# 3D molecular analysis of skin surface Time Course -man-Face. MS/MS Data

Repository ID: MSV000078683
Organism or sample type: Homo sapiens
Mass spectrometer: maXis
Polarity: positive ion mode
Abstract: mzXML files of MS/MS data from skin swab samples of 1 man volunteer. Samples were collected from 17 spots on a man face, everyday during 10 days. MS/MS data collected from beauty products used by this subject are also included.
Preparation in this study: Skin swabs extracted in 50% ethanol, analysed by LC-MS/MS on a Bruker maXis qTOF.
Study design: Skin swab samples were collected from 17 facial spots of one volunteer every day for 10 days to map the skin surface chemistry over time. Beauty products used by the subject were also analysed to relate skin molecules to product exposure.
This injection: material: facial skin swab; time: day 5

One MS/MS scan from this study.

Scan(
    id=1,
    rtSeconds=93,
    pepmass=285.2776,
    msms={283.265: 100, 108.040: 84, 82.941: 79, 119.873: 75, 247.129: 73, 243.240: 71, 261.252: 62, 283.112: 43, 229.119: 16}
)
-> Best ion formula, uncertain: C18H37O2+. A better scan would help confirm this. Much of the strong signal is not assigned to this ion.
